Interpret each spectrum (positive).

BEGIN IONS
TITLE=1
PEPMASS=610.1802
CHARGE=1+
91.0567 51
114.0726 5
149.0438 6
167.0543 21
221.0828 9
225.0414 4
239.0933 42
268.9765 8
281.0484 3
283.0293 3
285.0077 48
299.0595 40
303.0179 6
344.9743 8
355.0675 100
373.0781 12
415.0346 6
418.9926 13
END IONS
Reads as siloxane background ion. (p = 0.95). It comes off at 6.6 min.

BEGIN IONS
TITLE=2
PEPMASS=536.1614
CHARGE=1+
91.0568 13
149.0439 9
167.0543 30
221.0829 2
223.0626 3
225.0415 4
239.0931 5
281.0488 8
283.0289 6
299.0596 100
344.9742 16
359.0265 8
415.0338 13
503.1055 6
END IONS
Reads as siloxane background ion. (p = 0.95). It comes off at 6.3 min.

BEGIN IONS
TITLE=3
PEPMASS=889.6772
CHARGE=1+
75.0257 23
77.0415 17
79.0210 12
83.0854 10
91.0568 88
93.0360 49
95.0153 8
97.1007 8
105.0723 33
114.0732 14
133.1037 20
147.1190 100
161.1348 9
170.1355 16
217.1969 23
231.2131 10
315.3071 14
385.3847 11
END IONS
Fragments with one fitting formula: 97.1007 C7H13+, 83.0854 C6H11+. It comes off at 6.2 min.

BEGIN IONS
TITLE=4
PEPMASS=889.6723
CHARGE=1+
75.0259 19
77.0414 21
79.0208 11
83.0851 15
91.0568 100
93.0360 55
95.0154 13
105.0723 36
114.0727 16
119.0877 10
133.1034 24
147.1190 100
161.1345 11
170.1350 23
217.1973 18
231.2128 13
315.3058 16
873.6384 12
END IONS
Fragments with one fitting formula: 83.0851 C6H11+. It comes off at 5.7 min.

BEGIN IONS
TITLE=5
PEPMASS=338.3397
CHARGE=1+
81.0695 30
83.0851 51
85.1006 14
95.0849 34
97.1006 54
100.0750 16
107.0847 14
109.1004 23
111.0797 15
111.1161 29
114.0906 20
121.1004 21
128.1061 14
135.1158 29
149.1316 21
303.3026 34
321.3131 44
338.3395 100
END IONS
Likely formula C22H43NO ([M+H]+, ion C22H44NO+). (p = 0.98). It comes off at 6.2 min.
Peaks:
- 338.3395 = precursor
- 321.3131 = C22H41O+
- 303.3026 = C22H39+
- 149.1316 = C11H17+
- 135.1158 = C10H15+
- 128.1061 = C7H14NO+
- 121.1004 = C9H13+
- 114.0906 = C6H12NO+
- 111.1161 = C8H15+
- 111.0797 = C7H11O+
- 109.1004 = C8H13+
- 107.0847 = C8H11+
- 100.0750 = C5H10NO+
- 97.1006 = C7H13+
- 95.0849 = C7H11+
- 85.1006 = C6H13+
- 83.0851 = C6H11+
- 81.0695 = C6H9+

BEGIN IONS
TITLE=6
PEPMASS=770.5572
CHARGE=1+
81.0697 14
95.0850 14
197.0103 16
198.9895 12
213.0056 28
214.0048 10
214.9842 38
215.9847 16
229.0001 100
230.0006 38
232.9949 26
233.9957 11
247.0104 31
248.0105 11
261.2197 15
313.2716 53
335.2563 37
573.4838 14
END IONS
Fragments with one fitting formula: 95.0850 C7H11+, 81.0697 C6H9+. It comes off at 6.5 min.

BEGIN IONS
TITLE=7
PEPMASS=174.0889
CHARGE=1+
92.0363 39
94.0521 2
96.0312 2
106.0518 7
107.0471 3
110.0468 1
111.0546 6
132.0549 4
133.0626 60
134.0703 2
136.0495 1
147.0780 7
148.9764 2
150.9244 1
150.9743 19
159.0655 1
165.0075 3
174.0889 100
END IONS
Neutral losses: HCN to 147.0780. Fragments with one fitting formula: 132.0549 C7H6N3+. It comes off at 6.5 min.

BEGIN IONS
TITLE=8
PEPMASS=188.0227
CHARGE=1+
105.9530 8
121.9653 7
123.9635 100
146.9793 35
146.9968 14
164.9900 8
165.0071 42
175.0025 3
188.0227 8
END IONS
Probably not a sample metabolite as such: iron adduct ion, FeC5H12N2O2+. (p = 0.81). It comes off at 6.3 min.

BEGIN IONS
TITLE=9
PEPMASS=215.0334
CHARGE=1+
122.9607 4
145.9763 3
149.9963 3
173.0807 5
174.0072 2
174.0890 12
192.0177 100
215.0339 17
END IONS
Probably not a sample metabolite as such: iron adduct ion, FeC6H13N3O2+. (p = 0.63). It comes off at 6.0 min.

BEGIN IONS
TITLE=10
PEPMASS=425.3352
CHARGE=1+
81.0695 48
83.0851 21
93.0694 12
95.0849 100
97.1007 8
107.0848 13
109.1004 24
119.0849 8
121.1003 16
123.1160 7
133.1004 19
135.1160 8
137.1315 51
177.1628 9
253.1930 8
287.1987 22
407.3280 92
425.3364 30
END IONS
Fragments with one fitting formula: 137.1315 C10H17+, 135.1160 C10H15+, 133.1004 C10H13+, 123.1160 C9H15+, 121.1003 C9H13+, 119.0849 C9H11+, 109.1004 C8H13+, 107.0848 C8H11+, 97.1007 C7H13+, 95.0849 C7H11+, 93.0694 C7H9+, 83.0851 C6H11+, 81.0695 C6H9+. It comes off at 5.7 min.

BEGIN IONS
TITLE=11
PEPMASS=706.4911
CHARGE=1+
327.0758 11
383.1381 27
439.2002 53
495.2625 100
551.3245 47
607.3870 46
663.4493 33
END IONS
Tentative formulas, best first: C44H69NO4P+ 0.11. It comes off at 6.6 min.

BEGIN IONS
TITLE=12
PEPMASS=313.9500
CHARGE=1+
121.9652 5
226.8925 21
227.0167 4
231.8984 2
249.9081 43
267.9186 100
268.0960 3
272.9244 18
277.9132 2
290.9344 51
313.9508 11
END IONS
Reads as inorganic or metal-containing ion. (p = 0.80). It comes off at 5.9 min.

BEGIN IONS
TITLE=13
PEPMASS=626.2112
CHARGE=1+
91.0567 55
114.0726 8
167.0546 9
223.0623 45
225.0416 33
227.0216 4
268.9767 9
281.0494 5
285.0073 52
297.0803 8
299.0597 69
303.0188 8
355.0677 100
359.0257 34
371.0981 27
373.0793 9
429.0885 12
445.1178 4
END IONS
Reads as siloxane background ion. (p = 0.95). It comes off at 6.1 min.

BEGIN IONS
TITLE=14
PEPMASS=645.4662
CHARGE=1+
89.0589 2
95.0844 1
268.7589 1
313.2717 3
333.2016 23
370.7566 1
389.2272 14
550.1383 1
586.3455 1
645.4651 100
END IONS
Tentative composition C37H66NaO7+. (p = 0.56). It comes off at 6.0 min.
Peaks:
- 645.4651 = precursor
- 389.2272 = C21H34NaO5+
- 333.2016 = C18H30NaO4+
- 313.2717 = C19H37O3+
- 95.0844 = C7H11+

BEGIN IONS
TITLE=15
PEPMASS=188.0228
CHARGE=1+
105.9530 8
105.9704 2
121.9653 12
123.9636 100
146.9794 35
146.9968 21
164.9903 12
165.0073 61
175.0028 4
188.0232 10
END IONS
Probably not a sample metabolite as such: iron adduct ion, FeC5H12N2O2+. (p = 0.81). It comes off at 5.9 min.

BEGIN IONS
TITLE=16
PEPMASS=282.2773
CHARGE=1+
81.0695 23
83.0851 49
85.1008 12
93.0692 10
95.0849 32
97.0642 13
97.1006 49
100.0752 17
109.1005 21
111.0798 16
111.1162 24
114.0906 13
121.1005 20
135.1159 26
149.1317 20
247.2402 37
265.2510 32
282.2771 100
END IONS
Tentatively the lipid FA 18:1 amide (C18H35NO, [M+H]+). (p = 0.52). It comes off at 5.6 min.
Peaks:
- 282.2771 = precursor
- 265.2510 = C18H33O+
- 247.2402 = C18H31+
- 149.1317 = C11H17+
- 135.1159 = C10H15+
- 121.1005 = C9H13+
- 114.0906 = C6H12NO+
- 111.1162 = C8H15+
- 111.0798 = C7H11O+
- 109.1005 = C8H13+
- 100.0752 = C5H10NO+
- 97.1006 = C7H13+
- 97.0642 = C6H9O+
- 95.0849 = C7H11+
- 93.0692 = C7H9+
- 85.1008 = C6H13+
- 83.0851 = C6H11+
- 81.0695 = C6H9+

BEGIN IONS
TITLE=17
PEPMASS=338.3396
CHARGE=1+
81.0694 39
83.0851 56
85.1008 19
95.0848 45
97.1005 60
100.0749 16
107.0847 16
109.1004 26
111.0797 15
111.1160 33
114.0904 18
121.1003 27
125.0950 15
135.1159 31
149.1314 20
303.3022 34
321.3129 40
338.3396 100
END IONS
Likely formula C22H43NO ([M+H]+, ion C22H44NO+). (p = 0.98). It comes off at 5.6 min.
Peaks:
- 338.3396 = precursor
- 321.3129 = C22H41O+
- 303.3022 = C22H39+
- 149.1314 = C11H17+
- 135.1159 = C10H15+
- 125.0950 = C8H13O+
- 121.1003 = C9H13+
- 114.0904 = C6H12NO+
- 111.1160 = C8H15+
- 111.0797 = C7H11O+
- 109.1004 = C8H13+
- 107.0847 = C8H11+
- 100.0749 = C5H10NO+
- 97.1005 = C7H13+
- 95.0848 = C7H11+
- 85.1008 = C6H13+
- 83.0851 = C6H11+
- 81.0694 = C6H9+

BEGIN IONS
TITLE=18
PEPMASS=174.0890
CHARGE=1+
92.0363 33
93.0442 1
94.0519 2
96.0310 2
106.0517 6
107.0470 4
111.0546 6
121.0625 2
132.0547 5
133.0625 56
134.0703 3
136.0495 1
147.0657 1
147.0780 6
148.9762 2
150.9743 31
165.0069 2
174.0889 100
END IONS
Neutral losses: HCN to 147.0780. Fragments with one fitting formula: 132.0547 C7H6N3+. It comes off at 6.0 min.

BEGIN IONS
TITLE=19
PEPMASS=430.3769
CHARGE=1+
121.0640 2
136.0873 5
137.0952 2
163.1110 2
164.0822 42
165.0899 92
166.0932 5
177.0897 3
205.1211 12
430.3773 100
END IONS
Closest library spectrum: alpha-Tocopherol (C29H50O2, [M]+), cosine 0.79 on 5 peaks; too weak to name it. It comes off at 6.5 min.

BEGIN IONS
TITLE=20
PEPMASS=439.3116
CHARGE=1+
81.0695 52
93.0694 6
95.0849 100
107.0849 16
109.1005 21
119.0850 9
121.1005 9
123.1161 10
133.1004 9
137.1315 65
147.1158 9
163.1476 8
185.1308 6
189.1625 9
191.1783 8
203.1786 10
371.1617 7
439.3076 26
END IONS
Fragments with one fitting formula: 163.1476 C12H19+, 147.1158 C11H15+, 137.1315 C10H17+, 133.1004 C10H13+, 123.1161 C9H15+, 121.1005 C9H13+, 119.0850 C9H11+, 109.1005 C8H13+, 107.0849 C8H11+, 95.0849 C7H11+, 93.0694 C7H9+, 81.0695 C6H9+. Tentative formulas, best first: C22H44N2NaO5+ 0.12. It comes off at 5.6 min.

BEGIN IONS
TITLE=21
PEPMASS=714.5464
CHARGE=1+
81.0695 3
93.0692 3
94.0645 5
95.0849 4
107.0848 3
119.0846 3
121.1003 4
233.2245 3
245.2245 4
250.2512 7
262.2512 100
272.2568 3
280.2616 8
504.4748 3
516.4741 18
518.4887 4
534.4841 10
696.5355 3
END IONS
Tentatively the lipid HexCer 34:2;O3 (C40H75NO9, [M+H]+). (p = 0.63). It comes off at 6.5 min.
Peaks:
- 534.4841 = C34H64NO3+
- 516.4741 = C34H62NO2+
- 280.2616 = C18H34NO+
- 262.2512 = C18H32N+
- 250.2512 = C17H32N+
- 121.1003 = C9H13+
- 94.0645 = C6H8N+

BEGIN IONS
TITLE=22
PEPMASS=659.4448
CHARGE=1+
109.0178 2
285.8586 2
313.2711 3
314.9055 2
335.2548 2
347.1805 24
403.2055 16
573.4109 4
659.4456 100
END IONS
Likely formula C37H64O8 ([M+Na]+, ion C37H64NaO8+). (p = 0.71). It comes off at 5.9 min.
Peaks:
- 659.4456 = precursor
- 403.2055 = C21H32NaO6+
- 347.1805 = C18H28NaO5+
- 313.2711 = C19H37O3+

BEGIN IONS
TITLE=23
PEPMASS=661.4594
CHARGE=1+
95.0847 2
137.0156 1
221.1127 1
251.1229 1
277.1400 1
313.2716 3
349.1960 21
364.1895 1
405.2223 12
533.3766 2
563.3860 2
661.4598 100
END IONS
Likely formula C37H66O8 ([M+Na]+, ion C37H66NaO8+). (p = 0.95). It comes off at 5.8 min.
Structure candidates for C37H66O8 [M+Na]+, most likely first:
- CCCCCCCCCCCCCCCC(=O)OCC(O)COC(=O)CC=CCC1C(O)CC(O)C1C=CC(O)CCCCC 0.17
- CCCCCC(O)C=CC1C(O)CC(O)C1CC=CCC(=O)OCC(O)COC(=O)CCCCCCCCCCCCC(C)C 0.15
- not listed 0.68
Peaks:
- 661.4598 = precursor
- 563.3860 = C31H56NaO7+
- 533.3766 = C30H54NaO6+
- 405.2223 = C21H34NaO6+
- 349.1960 = C18H30NaO5+
- 313.2716 = C19H37O3+
- 277.1400 = C14H22NaO4+
- 221.1127 = C11H18NaO3+
- 95.0847 = C7H11+

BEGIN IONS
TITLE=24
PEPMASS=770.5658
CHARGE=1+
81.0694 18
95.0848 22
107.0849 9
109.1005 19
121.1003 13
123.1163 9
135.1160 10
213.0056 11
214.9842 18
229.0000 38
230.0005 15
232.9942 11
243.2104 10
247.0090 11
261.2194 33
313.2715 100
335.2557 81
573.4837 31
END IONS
Fragments with one fitting formula: 135.1160 C10H15+, 123.1163 C9H15+, 121.1003 C9H13+, 109.1005 C8H13+, 107.0849 C8H11+, 95.0848 C7H11+, 81.0694 C6H9+. It comes off at 6.5 min.

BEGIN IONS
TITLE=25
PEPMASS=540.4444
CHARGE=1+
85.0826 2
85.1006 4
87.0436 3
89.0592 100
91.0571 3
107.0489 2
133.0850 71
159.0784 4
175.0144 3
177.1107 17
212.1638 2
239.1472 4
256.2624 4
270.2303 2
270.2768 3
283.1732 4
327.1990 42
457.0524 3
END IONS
Tentatively CCCCCCCCCCCCCCOCCOCCOCCOCCOCCOCCOCCO or a related isomer (C28H58O8, [M+NH4]+). (p = 0.60). It comes off at 5.6 min.
Structure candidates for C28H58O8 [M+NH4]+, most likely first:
- CCCCCCCCCCCCCCOCCOCCOCCOCCOCCOCCOCCO 0.60
- not listed 0.40
Peaks:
- 327.1990 = C14H31O8+

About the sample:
Species: Cucumis melo
MS platform: Q Exactive
Sample metadata: material: seed radicle; treatment: fengycin
Project: Bacterized roots 3 (missing samples)
Accession: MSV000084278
